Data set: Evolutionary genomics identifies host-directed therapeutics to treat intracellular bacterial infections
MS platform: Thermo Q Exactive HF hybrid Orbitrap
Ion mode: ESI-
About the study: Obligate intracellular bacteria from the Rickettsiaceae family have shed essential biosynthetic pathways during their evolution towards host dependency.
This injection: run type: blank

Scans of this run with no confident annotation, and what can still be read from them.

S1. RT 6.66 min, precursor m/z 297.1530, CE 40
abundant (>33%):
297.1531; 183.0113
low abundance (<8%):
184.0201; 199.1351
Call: C16H25O3S-; most likely C16H26O3S as [M-H]-. No structure assigned. Class: Benzene and substituted derivatives.
Ranked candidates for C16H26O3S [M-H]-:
  0.09 4-decylbenzenesulfonic acid, CCCCCCCCCCc1ccc(S(=O)(=O)O)cc1
  0.07 4-decan-3-ylbenzenesulfonic acid, CCCCCCCC(CC)c1ccc(S(=O)(=O)O)cc1
  0.03 4-(7-methylnonan-3-yl)benzenesulfonic acid, CCC(C)CCCC(CC)c1ccc(S(=O)(=O)O)cc1
  0.81 other
Peaks:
  183.0113 = C8H7O3S-
  297.1531 = C16H25O3S- (precursor)

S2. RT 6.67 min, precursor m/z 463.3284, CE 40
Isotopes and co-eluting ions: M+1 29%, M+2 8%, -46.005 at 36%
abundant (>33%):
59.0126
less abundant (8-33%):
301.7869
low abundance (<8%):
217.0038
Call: Ion formula probably C24H47O8-. A better scan would help confirm this.

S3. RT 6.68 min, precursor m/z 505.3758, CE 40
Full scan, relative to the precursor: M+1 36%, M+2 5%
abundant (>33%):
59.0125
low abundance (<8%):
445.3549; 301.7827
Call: Formula candidates: C28H49N4O4-, score 0.54. If right, neutral C28H50N4O4, [M-H]-.

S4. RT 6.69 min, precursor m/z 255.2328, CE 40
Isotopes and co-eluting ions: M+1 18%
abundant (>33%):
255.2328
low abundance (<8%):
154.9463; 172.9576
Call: C16H31O2-; most likely C16H32O2 as [M-H]-. No structure assigned.

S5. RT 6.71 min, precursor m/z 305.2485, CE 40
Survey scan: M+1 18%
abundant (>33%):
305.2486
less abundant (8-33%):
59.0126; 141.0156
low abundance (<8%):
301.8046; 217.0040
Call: Ion formula C20H33O2-; adduct and structure open. Possibly formed in the source.

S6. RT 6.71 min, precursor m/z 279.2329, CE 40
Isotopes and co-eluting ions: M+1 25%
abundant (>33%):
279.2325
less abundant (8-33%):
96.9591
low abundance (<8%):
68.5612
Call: Ion formula probably C18H31O2-. A better scan would help confirm this.

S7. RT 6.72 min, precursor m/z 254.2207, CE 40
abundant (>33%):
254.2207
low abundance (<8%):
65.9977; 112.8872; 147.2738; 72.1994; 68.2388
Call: Ion formula probably C16H29O2-. What was isolated is the M+1 isotope of that ion.

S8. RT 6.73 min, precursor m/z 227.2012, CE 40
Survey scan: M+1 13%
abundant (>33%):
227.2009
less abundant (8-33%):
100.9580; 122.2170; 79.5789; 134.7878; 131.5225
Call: Ion formula probably C14H27O2-. A better scan would help confirm this.

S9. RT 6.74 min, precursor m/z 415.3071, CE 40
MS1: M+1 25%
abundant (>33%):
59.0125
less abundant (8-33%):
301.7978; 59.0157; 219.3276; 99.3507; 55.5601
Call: Ion formula probably C23H43O6-. A better scan would help confirm this.

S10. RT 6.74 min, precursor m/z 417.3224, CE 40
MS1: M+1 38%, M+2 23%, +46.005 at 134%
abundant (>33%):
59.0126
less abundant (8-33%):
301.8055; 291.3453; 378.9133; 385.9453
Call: Ion formula probably C23H45O6-. A better scan would help confirm this.

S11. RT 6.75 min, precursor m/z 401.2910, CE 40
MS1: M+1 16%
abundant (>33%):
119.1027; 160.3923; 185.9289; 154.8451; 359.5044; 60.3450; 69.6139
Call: Ion formula probably C22H41O6-. Much of the strong signal is not assigned to this ion.

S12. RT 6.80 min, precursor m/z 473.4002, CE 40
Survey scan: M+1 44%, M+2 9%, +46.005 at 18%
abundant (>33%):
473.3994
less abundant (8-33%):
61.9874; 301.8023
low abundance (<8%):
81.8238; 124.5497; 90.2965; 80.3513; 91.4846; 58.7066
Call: Ion formula probably C31H53O3-. A better scan would help confirm this.

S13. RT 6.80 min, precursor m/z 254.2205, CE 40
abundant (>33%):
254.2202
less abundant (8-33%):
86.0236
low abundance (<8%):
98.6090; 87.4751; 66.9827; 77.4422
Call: Ion formula probably C16H29O2-. What was isolated is the M+1 isotope of that ion.

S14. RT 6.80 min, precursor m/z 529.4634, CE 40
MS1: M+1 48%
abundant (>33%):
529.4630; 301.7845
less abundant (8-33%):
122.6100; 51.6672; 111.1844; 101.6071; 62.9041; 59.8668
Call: Ion formula probably C35H61O3-. A better scan would help confirm this. Much of the strong signal is not assigned to this ion.

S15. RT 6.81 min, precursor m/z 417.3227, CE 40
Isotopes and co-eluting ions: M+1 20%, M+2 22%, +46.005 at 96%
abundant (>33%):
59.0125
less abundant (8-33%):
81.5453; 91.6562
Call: Ion formula probably C23H45O6-. A better scan would help confirm this.

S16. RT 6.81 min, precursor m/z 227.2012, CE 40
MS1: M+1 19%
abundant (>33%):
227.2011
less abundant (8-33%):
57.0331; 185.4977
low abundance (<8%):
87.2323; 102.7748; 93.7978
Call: Ion formula probably C14H27O2-. A better scan would help confirm this.

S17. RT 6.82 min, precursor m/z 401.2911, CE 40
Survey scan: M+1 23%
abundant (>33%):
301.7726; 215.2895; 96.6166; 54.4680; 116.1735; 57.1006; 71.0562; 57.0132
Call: Ion formula probably C22H41O6-. A better scan would help confirm this. Much of the strong signal is not assigned to this ion.

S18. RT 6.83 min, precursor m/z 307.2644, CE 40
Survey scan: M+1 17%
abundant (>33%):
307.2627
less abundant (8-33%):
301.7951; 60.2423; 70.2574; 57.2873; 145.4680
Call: Ion formula probably C20H35O2-. Possibly formed in the source.

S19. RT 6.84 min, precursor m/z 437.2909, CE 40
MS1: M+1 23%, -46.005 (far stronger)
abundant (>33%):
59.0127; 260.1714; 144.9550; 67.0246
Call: Ion formula probably C25H41O6-. Much of the strong signal is not assigned to this ion.

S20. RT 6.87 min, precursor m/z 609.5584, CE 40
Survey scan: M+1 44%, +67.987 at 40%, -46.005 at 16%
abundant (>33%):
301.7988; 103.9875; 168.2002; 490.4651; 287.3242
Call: Ion formula probably C37H73N2O4-. A better scan would help confirm this. Much of the strong signal is not assigned to this ion.

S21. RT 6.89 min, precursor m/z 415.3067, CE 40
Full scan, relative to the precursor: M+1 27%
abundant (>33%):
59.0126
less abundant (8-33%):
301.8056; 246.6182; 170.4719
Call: Ion formula probably C23H43O6-. A better scan would help confirm this.

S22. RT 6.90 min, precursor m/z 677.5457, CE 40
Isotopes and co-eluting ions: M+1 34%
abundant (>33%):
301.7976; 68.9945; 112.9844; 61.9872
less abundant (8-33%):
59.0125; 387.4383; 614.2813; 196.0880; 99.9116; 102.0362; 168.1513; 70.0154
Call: Ion formula probably C38H74N2NaO6-. Another ion of the same compound would help confirm this.
